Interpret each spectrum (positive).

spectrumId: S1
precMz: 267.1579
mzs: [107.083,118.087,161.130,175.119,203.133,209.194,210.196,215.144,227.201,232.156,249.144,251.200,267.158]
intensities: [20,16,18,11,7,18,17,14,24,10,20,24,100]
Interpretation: Ion formula probably C15H23O4+. This scan alone may not settle the call. tR 3.8 min.

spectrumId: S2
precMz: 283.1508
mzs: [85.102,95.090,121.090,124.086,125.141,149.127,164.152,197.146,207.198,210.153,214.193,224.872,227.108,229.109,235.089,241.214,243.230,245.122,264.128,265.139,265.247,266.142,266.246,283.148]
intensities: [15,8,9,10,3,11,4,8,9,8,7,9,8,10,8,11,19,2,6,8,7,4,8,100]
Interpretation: Losses from the precursor: H2O to 265.139. Low-mass fragments fit 149.127 C6H17N2O2+, 85.102 C6H13+. tR 3.8 min.

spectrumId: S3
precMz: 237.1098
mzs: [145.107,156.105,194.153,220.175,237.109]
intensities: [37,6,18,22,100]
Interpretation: Ion formula probably C11H18NaO4+. This scan alone may not settle the call. tR 3.8 min.

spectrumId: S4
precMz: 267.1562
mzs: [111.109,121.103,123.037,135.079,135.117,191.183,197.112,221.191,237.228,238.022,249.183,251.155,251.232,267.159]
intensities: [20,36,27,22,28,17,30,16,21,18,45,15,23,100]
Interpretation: Ion formula probably C15H23O4+. This scan alone may not settle the call. Some main peaks are unassigned, so the spectrum may be mixed. tR 3.8 min.

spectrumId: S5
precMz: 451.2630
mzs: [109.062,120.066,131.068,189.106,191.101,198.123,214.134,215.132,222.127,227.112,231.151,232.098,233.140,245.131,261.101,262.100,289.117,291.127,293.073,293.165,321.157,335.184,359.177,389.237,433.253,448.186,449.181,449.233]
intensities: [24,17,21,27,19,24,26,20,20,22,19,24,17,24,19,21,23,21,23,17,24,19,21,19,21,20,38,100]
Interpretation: Losses from the precursor: H2O to 433.253. Low-mass fragments fit 120.066 C4H10NO3+. tR 3.8 min.

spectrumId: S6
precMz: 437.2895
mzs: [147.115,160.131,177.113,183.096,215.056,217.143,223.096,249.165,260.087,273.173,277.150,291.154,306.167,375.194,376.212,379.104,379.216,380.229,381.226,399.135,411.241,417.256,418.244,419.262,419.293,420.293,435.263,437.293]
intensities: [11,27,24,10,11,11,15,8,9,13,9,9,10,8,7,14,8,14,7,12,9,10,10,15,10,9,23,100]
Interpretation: Ion formula probably C25H41O6+. tR 3.9 min.

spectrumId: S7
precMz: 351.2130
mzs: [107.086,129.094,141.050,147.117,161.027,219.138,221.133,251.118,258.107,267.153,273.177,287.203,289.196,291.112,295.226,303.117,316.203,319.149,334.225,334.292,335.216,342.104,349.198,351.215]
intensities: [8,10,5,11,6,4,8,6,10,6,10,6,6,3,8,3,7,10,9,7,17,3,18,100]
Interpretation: Ion formula probably C20H31O5+. This scan alone may not settle the call. tR 3.9 min.

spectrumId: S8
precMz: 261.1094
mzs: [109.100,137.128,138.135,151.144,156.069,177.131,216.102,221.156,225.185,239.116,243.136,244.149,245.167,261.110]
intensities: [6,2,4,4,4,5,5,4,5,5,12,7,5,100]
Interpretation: Ion formula probably C15H17O4+. This scan alone may not settle the call. tR 3.9 min.

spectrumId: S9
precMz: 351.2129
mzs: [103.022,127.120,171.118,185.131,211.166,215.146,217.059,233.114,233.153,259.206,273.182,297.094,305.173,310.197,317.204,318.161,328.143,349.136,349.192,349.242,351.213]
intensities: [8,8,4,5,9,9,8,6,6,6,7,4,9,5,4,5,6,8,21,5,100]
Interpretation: Ion formula probably C20H31O5+. This scan alone may not settle the call. tR 4.0 min.

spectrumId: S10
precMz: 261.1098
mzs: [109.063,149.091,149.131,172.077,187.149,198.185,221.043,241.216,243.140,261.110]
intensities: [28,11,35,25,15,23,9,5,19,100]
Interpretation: Ion formula probably C15H17O4+. This scan alone may not settle the call. tR 4.0 min.

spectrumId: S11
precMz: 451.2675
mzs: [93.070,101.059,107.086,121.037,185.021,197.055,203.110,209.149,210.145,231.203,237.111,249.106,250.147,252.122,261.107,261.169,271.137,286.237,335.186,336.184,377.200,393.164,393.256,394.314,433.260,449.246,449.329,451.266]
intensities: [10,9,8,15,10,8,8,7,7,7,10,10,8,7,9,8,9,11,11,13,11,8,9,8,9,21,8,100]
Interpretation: Low-mass fragments fit 107.086 C8H11+, 93.070 C7H9+. tR 4.0 min.

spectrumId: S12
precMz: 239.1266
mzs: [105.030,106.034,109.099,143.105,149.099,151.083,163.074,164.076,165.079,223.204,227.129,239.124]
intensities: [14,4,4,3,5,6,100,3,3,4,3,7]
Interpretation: Ion formula C13H19O4+; adduct and structure open. This scan alone may not settle the call. Some main peaks are unassigned, so the spectrum may be mixed. tR 4.1 min.

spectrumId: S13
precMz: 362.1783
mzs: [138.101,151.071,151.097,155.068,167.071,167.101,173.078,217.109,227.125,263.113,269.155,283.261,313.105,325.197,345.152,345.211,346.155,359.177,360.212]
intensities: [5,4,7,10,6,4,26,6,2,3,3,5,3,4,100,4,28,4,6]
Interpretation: Losses from the precursor: NH3 to 345.152. tR 4.1 min.

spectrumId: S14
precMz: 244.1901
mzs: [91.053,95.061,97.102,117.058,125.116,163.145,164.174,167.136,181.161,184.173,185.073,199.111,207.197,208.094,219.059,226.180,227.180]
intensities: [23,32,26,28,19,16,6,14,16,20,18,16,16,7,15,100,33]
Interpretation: Likely formula C13H25NO3 ([M+H]+, ion C13H26NO3+). tR 4.1 min.

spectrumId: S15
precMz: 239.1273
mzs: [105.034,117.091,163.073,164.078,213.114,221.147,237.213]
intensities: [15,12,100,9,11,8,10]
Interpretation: Ion formula C13H19O4+; adduct and structure open. This scan alone may not settle the call. Some main peaks are unassigned, so the spectrum may be mixed. tR 4.1 min.

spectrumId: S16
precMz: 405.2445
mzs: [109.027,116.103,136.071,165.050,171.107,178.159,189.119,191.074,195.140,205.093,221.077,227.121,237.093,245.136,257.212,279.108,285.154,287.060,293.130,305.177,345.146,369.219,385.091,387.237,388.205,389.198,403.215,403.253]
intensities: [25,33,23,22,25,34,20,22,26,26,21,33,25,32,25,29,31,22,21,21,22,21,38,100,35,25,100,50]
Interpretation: Ion formula probably C20H37O8+. This scan alone may not settle the call. Some main peaks are unassigned, so the spectrum may be mixed. tR 4.2 min.

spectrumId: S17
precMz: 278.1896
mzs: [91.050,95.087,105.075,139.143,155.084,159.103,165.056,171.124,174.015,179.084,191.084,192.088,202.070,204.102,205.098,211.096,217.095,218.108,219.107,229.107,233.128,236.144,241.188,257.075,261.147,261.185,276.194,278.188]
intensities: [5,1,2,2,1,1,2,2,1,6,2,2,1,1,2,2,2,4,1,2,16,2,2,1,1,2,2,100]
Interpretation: Ion formula C20H24N+; adduct and structure open. tR 4.2 min.

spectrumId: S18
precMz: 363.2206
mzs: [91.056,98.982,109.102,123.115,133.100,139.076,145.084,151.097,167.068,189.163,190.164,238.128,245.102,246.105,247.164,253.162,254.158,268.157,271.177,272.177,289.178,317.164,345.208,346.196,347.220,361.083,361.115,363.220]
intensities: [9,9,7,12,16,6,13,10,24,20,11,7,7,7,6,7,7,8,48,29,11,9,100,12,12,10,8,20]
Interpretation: Losses from the precursor: NH3 to 346.196, H2O to 345.208. Low-mass fragments fit 109.102 C8H13+. tR 4.2 min.

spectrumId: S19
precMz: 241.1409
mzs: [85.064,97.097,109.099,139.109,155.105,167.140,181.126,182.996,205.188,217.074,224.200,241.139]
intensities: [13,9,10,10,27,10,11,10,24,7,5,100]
ion: ["C5H9O+",null,null,"C7H16NaO+","C7H16NaO2+ (loss of C4H6O2)","C9H20NaO+ (loss of C2H2O3)",null,null,null,null,null,"C11H22NaO4+ (precursor)"]
Interpretation: Ion formula probably C11H22NaO4+. tR 4.2 min.
Ranked candidates for C11H22O4 [M+Na]+: 2-(dimethoxymethyl)-6-methoxy-2,5-dimethyloxane, COC1OC(C)(C(OC)OC)CCC1C (11%); none of these (89%)

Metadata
Organism or sample type: Homo sapiens
MS platform: maXis
Preparation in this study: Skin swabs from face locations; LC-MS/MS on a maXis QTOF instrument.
Material: facial skin swab
Time: day 14, 88 hours after use
Treatment: Colgate facial cleanser
Study: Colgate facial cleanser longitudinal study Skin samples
Keywords: Facial cleanser, skin, temporal
